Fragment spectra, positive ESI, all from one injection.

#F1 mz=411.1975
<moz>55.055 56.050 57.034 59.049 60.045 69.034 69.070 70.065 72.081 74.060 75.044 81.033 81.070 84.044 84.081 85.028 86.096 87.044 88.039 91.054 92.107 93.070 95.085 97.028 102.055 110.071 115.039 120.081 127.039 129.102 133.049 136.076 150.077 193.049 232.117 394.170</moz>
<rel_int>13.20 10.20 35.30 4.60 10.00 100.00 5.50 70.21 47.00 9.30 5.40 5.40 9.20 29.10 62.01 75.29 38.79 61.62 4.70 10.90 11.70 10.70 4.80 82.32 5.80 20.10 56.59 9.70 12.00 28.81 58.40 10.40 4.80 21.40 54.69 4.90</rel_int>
<ion>"C4H7+" "C3H6N+" "C3H5O+" "C3H7O+" "C2H6NO+" "C4H5O+" "C5H9+" "C4H8N+" "C4H10N+" "C3H8NO+" "C3H7O2+" "C5H5O+" "C6H9+" "C4H6NO+" "C5H10N+" "C4H5O2+" "C5H12N+" "C4H7O2+" "C3H6NO2+" "C7H7+" "" "C7H9+" "C7H11+" "C5H5O2+" "C4H8NO2+" "" "C5H7O3+" "C8H10N+" "C6H7O3+" "C6H13N2O+" "C5H9O4+" "C8H10NO+" "C5H12NO4+" "C10H9O4+" "C10H18NO5+" "C16H28NO10+"</ion>
Annotation: [M+NH4]+ of C16H27NO10; probably CC(C)C(C#N)OC1OC(COC2OCC(O)(CO)C2O)C(O)C(O)C1O or a near isomer. Likely class: Organooxygen compounds. Confidence 0.74. Energy setting: 27.5.
Possible structures for C16H27NO10 [M+NH4]+ (probability): CC(C)C(C#N)OC1OC(COC2OCC(O)(CO)C2O)C(O)C(O)C1O (0.13) | CCC(C)(C#N)OC1OC(COC2OCC(O)(CO)C2O)C(O)C(O)C1O (0.06) | not listed (0.81)

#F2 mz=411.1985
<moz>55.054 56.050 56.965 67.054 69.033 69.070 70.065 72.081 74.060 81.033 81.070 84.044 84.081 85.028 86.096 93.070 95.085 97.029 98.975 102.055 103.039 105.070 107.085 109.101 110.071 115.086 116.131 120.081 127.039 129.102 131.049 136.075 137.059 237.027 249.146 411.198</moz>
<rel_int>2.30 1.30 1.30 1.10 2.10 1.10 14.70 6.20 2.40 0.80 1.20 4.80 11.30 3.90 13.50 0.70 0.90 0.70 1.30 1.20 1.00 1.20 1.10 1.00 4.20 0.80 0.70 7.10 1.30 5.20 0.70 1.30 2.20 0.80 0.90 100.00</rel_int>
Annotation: Fragments with one fitting formula: 136.075 C8H10NO+, 129.102 C6H13N2O+, 127.039 C6H7O3+, 120.081 C8H10N+, 115.086 C5H11N2O+, 110.071 C5H8N3+, 109.101 C8H13+, 107.085 C8H11+, 105.070 C8H9+, 103.039 C4H7O3+, 102.055 C4H8NO2+, 95.085 C7H11+, 86.096 C5H12N+, 85.028 C4H5O2+, 84.081 C5H10N+, 84.044 C4H6NO+, 81.070 C6H9+, 81.033 C5H5O+, 74.060 C3H8NO+, 72.081 C4H10N+, 70.065 C4H8N+, 69.070 C5H9+, 69.033 C4H5O+, 67.054 C5H7+, 56.050 C3H6N+, 55.054 C4H7+. Candidate ion formulas, none certain: C17H27N6O6+ (score 0.32, explains 94%). Energy setting: 27.5.

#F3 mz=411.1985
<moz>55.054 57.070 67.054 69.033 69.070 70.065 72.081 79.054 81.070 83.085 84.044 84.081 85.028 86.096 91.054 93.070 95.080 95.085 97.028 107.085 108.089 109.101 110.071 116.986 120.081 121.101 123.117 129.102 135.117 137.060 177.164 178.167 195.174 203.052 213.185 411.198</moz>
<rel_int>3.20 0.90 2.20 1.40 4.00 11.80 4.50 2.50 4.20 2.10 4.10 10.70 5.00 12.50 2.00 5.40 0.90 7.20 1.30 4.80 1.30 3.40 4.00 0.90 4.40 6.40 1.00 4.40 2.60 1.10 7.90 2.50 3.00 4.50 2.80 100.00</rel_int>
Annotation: Fragments with one fitting formula: 137.060 C8H9O2+, 135.117 C10H15+, 129.102 C6H13N2O+, 123.117 C9H15+, 121.101 C9H13+, 120.081 C8H10N+, 110.071 C5H8N3+, 109.101 C8H13+, 107.085 C8H11+, 97.028 C5H5O2+, 95.085 C7H11+, 93.070 C7H9+, 91.054 C7H7+, 86.096 C5H12N+, 85.028 C4H5O2+, 84.081 C5H10N+, 84.044 C4H6NO+, 83.085 C6H11+, 81.070 C6H9+, 79.054 C6H7+, 72.081 C4H10N+, 70.065 C4H8N+, 69.070 C5H9+, 69.033 C4H5O+, 67.054 C5H7+, 57.070 C4H9+, 55.054 C4H7+. Candidate ion formulas, none certain: C17H27N6O6+ (score 0.31, explains 100%). Energy setting: 27.5.

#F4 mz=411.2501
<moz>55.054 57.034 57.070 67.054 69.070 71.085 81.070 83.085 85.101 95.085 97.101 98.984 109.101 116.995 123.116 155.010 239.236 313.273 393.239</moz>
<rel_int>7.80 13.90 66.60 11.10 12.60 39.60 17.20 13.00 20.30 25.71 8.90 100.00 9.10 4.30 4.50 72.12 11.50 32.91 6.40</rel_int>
<ion>"C4H7+" "C3H5O+" "C4H9+" "C5H7+" "C5H9+" "C5H11+" "C6H9+" "C6H11+" "C6H13+" "C7H11+" "C7H13+" "H4O4P+" "C8H13+" "" "C9H15+" "C3H8O5P+" "C16H31O+" "C19H37O3+" "C19H38O6P+"</ion>
Annotation: Likely the lipid LPA 16:0 (C19H39O7P, [M+H]+). Confidence 0.80. Energy setting: 27.5.

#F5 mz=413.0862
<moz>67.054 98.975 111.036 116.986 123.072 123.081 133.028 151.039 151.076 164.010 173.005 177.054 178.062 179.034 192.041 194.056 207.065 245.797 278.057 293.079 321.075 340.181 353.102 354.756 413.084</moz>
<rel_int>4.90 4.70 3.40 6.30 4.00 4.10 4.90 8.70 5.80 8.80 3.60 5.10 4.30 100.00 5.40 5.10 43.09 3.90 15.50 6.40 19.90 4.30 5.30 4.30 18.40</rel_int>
<ion>"C5H7+" "" "" "" "" "" "C8H5O2+" "C8H7O3+" "C9H11O2+" "" "" "C10H9O3+" "" "C9H7O4+" "" "" "C11H11O4+" "" "C17H10O4+•" "" "C19H13O5+" "" "" "" "C21H17O9+ precursor"</ion>
Annotation: Ion formula probably C21H17O9+. Confidence 0.83. Energy setting: 27.5.

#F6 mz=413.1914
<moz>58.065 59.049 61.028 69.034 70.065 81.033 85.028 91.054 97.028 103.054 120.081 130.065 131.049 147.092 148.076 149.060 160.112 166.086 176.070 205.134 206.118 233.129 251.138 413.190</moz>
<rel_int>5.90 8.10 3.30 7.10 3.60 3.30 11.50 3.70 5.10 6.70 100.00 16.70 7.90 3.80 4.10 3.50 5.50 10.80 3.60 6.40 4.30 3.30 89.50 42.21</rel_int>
<ion>"C3H8N+" "C3H7O+" "" "C4H5O+" "" "" "C4H5O2+" "" "C5H5O2+" "C8H7+" "C8H10N+" "C9H8N+" "C9H7O+" "" "C9H10NO+" "" "C11H14N+" "C9H12NO2+" "" "C12H17N2O+" "C12H16NO2+" "" "C13H19N2O3+" "C19H29N2O8+ precursor"</ion>
Annotation: Ion formula probably C19H29N2O8+. Confidence 0.59. Energy setting: 27.5.

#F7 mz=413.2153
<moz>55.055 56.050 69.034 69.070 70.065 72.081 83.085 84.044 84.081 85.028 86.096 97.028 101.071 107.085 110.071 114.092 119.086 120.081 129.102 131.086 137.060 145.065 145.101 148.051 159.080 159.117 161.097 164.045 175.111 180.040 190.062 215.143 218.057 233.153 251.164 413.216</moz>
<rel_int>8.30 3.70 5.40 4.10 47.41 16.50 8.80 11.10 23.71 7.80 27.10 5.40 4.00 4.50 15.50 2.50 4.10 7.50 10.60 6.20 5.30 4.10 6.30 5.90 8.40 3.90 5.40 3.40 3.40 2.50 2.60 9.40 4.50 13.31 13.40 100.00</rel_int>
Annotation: Fragments with one fitting formula: 159.117 C12H15+, 145.101 C11H13+, 137.060 C8H9O2+, 131.086 C10H11+, 129.102 C6H13N2O+, 120.081 C8H10N+, 119.086 C9H11+, 114.092 C6H12NO+, 110.071 C5H8N3+, 107.085 C8H11+, 101.071 C4H9N2O+, 97.028 C5H5O2+, 86.096 C5H12N+, 85.028 C4H5O2+, 84.081 C5H10N+, 84.044 C4H6NO+, 83.085 C6H11+, 72.081 C4H10N+, 70.065 C4H8N+, 69.070 C5H9+, 69.034 C4H5O+, 56.050 C3H6N+, 55.055 C4H7+. Energy setting: 27.5.

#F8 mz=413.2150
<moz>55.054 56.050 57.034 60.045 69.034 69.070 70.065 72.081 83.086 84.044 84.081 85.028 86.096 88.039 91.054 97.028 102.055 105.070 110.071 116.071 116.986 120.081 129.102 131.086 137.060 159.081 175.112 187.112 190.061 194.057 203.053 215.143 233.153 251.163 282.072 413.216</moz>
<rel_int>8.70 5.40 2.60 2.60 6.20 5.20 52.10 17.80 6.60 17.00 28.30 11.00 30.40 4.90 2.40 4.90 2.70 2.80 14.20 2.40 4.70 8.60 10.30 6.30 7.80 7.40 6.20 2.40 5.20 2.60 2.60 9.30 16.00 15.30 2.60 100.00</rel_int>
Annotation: Precursor loses C6H10O5 to 251.163. Fragments with one fitting formula: 137.060 C8H9O2+, 131.086 C10H11+, 129.102 C6H13N2O+, 120.081 C8H10N+, 110.071 C5H8N3+, 105.070 C8H9+, 102.055 C4H8NO2+, 97.028 C5H5O2+, 88.039 C3H6NO2+, 86.096 C5H12N+, 85.028 C4H5O2+, 84.081 C5H10N+, 84.044 C4H6NO+, 83.086 C6H11+, 72.081 C4H10N+, 70.065 C4H8N+, 69.070 C5H9+, 69.034 C4H5O+, 56.050 C3H6N+, 55.054 C4H7+. Energy setting: 27.5.

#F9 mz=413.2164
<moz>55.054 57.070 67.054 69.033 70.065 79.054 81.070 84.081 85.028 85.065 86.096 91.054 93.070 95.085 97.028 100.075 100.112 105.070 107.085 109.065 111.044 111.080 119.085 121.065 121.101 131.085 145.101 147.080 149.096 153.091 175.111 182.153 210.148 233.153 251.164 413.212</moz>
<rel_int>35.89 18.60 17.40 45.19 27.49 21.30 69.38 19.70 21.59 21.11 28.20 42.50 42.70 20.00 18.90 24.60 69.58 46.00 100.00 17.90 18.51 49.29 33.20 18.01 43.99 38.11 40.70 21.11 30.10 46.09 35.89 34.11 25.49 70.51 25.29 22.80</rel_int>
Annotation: Precursor loses C6H10O5 to 251.164, C6H12O6 to 233.153. Fragments with one fitting formula: 149.096 C10H13O+, 145.101 C11H13+, 131.085 C10H11+, 121.101 C9H13+, 121.065 C8H9O+, 119.085 C9H11+, 111.080 C7H11O+, 111.044 C6H7O2+, 109.065 C7H9O+, 107.085 C8H11+, 105.070 C8H9+, 100.112 C6H14N+, 100.075 C5H10NO+, 97.028 C5H5O2+, 95.085 C7H11+, 93.070 C7H9+, 91.054 C7H7+, 86.096 C5H12N+, 85.065 C5H9O+, 85.028 C4H5O2+, 84.081 C5H10N+, 81.070 C6H9+, 79.054 C6H7+, 70.065 C4H8N+, 69.033 C4H5O+, 67.054 C5H7+, 57.070 C4H9+, 55.054 C4H7+. Energy setting: 27.5.

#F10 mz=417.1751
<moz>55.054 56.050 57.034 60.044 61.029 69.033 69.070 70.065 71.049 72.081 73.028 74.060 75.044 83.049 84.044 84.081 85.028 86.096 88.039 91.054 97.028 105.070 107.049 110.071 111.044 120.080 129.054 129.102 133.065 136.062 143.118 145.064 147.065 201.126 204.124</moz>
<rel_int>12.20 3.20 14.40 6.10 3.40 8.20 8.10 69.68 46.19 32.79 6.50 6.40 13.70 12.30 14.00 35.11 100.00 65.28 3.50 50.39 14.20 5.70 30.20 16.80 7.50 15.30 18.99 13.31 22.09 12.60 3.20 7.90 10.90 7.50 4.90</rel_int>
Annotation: Fragments with one fitting formula: 147.065 C6H11O4+, 136.062 C5H6N5+, 129.102 C6H13N2O+, 129.054 C6H9O3+, 120.080 C8H10N+, 111.044 C6H7O2+, 110.071 C5H8N3+, 107.049 C7H7O+, 105.070 C8H9+, 97.028 C5H5O2+, 91.054 C7H7+, 86.096 C5H12N+, 85.028 C4H5O2+, 84.081 C5H10N+, 84.044 C4H6NO+, 83.049 C5H7O+, 75.044 C3H7O2+, 74.060 C3H8NO+, 73.028 C3H5O2+, 72.081 C4H10N+, 71.049 C4H7O+, 70.065 C4H8N+, 69.070 C5H9+, 69.033 C4H5O+, 60.044 C2H6NO+, 57.034 C3H5O+, 55.054 C4H7+. Energy setting: 27.5.

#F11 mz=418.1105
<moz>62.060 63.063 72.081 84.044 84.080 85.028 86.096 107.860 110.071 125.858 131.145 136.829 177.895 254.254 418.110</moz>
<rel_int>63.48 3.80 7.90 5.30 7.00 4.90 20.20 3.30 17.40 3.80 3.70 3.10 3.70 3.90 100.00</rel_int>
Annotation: Fragments with one fitting formula: 110.071 C5H8N3+, 86.096 C5H12N+, 84.080 C5H10N+, 84.044 C4H6NO+, 72.081 C4H10N+, 62.060 C2H8NO+. Energy setting: 27.5.

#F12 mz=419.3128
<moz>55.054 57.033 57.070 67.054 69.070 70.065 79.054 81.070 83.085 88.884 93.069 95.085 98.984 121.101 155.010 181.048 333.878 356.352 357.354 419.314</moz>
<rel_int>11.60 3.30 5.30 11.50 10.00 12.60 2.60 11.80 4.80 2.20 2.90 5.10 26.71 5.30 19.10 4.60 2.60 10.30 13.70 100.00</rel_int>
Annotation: Fragments with one fitting formula: 121.101 C9H13+, 95.085 C7H11+, 93.069 C7H9+, 83.085 C6H11+, 81.070 C6H9+, 79.054 C6H7+, 70.065 C4H8N+, 69.070 C5H9+, 67.054 C5H7+, 57.070 C4H9+, 57.033 C3H5O+, 55.054 C4H7+. Energy setting: 27.5.

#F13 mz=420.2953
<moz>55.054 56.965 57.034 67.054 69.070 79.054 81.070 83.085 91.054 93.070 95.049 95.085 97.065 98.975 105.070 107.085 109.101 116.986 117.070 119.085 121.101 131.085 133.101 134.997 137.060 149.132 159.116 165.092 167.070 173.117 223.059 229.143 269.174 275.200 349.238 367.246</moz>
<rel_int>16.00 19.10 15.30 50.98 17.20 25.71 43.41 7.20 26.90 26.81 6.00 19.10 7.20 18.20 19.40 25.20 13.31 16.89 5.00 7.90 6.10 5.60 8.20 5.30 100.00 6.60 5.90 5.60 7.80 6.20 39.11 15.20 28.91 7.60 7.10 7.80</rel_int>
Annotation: Candidate ion formulas, none certain: C21H42NO7+ (score 0.64, explains 82%). Under C21H42NO7+: peaks explained: 367.246 C21H35O5+, 349.238 C21H33O4+, 275.200 C18H27O2+, 229.143 C12H21O4+, 173.117 C9H17O3+, 167.070 C9H11O3+, 159.116 C12H15+, 149.132 C11H17+, 137.060 C8H9O2+, 133.101 C10H13+, 131.085 C10H11+, 121.101 C9H13+, 119.085 C9H11+, 117.070 C9H9+, 109.101 C8H13+, 107.085 C8H11+, 105.070 C8H9+, 97.065 C6H9O+, 95.085 C7H11+, 95.049 C6H7O+, 93.070 C7H9+, 91.054 C7H7+, 83.085 C6H11+, 81.070 C6H9+, 79.054 C6H7+, 69.070 C5H9+, 67.054 C5H7+, 57.034 C3H5O+, 55.054 C4H7+. Energy setting: 27.5.

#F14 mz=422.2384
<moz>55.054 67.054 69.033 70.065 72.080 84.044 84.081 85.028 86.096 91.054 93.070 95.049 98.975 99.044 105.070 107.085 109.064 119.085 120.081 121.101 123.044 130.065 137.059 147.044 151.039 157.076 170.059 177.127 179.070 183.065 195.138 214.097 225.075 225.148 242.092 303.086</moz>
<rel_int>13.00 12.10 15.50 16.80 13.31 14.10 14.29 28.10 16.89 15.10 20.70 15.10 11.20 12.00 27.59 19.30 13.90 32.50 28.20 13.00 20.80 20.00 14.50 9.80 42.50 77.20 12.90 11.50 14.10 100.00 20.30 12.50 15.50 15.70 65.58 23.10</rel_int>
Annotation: Fragments with one fitting formula: 157.076 C10H9N2+, 130.065 C9H8N+, 123.044 C7H7O2+, 121.101 C9H13+, 120.081 C8H10N+, 119.085 C9H11+, 109.064 C7H9O+, 107.085 C8H11+, 105.070 C8H9+, 99.044 C5H7O2+, 95.049 C6H7O+, 93.070 C7H9+, 91.054 C7H7+, 86.096 C5H12N+, 85.028 C4H5O2+, 84.081 C5H10N+, 84.044 C4H6NO+, 72.080 C4H10N+, 70.065 C4H8N+, 69.033 C4H5O+, 67.054 C5H7+, 55.054 C4H7+. Energy setting: 27.5.

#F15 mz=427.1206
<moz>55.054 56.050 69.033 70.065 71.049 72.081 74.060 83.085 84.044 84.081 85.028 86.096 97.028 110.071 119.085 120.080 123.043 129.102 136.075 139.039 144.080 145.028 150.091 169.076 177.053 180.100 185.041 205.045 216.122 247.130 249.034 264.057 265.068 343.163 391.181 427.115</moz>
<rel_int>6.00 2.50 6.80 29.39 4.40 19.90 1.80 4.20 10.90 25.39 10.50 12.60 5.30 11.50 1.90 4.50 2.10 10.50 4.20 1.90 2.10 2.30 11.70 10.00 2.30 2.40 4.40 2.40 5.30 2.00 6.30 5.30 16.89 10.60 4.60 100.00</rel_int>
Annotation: Precursor loses C6H10O5 to 265.068. Fragments with one fitting formula: 150.091 C9H12NO+, 139.039 C7H7O3+, 129.102 C6H13N2O+, 119.085 C9H11+, 110.071 C5H8N3+, 86.096 C5H12N+, 85.028 C4H5O2+, 84.081 C5H10N+, 84.044 C4H6NO+, 83.085 C6H11+, 74.060 C3H8NO+, 72.081 C4H10N+, 70.065 C4H8N+, 69.033 C4H5O+, 56.050 C3H6N+, 55.054 C4H7+. Candidate ion formulas, none certain: C15H19N6O9+ (score 0.15, explains 85%). Energy setting: 27.5.

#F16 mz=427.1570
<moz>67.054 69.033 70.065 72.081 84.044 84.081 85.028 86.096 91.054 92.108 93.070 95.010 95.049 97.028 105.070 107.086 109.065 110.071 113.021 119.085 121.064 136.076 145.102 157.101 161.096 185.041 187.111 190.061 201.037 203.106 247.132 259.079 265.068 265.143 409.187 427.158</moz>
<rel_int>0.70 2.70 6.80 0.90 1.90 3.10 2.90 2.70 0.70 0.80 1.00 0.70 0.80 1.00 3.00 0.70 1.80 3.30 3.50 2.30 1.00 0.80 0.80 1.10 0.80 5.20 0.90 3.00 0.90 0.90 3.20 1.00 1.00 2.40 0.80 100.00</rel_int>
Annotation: Candidate ion formulas, none certain: C16H23N6O8+ (score 0.53, explains 100%). Top candidate: [M+H]+ of C16H22N6O8. Under C16H23N6O8+: assigned ions: 265.068 C9H9N6O4+, 190.061 C9H8N3O2+, 161.096 C11H13O+, 157.101 C12H13+, 145.102 C11H13+, 136.076 C8H10NO+, 121.064 C8H9O+, 119.085 C9H11+, 110.071 C5H8N3+, 109.065 C7H9O+, 107.086 C8H11+, 105.070 C8H9+, 97.028 C5H5O2+, 95.049 C6H7O+, 93.070 C7H9+, 91.054 C7H7+, 86.096 C5H12N+, 85.028 C4H5O2+, 84.081 C5H10N+, 84.044 C4H6NO+, 72.081 C4H10N+, 70.065 C4H8N+, 69.033 C4H5O+, 67.054 C5H7+. Energy setting: 27.5.

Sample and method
Study organism: Manihot esculenta
Mass spectrometer: Q Exactive
Dataset: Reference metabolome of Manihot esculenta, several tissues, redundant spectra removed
